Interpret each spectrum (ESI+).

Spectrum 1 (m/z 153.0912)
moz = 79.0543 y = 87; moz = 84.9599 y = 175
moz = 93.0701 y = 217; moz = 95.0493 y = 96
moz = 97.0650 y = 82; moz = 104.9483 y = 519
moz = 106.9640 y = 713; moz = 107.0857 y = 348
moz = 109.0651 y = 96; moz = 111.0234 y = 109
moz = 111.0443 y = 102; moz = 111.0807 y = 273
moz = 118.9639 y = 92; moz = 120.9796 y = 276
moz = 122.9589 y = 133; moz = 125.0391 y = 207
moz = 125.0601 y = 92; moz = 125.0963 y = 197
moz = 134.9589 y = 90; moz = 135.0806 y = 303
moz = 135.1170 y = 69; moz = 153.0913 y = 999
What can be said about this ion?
Ion formula C9H13O2+; adduct and structure open. Retention 793 s.

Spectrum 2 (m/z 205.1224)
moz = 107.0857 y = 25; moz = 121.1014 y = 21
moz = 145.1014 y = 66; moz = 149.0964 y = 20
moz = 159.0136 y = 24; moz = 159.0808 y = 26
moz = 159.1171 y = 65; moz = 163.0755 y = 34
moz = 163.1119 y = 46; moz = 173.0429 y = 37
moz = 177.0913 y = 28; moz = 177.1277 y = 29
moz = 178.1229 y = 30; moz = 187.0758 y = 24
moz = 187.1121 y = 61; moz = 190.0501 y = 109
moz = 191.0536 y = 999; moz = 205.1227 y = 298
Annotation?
Ion formula C13H17O2+; adduct and structure open. Some main peaks are unassigned, so the spectrum may be mixed. Retention 793 s.

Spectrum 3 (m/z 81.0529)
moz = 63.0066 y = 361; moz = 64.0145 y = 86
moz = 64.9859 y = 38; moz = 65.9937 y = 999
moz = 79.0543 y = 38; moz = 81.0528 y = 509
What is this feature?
Best ion formula, uncertain: C5H6N+. The selected precursor is its M+1 isotope peak. Retention 794 s.

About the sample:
Instrument: Q Exactive HF
Setting: river, Luxembourg monitoring
Method: LC-HRMS Q Exactive HF, positive mode
Material: river surface water
Extract: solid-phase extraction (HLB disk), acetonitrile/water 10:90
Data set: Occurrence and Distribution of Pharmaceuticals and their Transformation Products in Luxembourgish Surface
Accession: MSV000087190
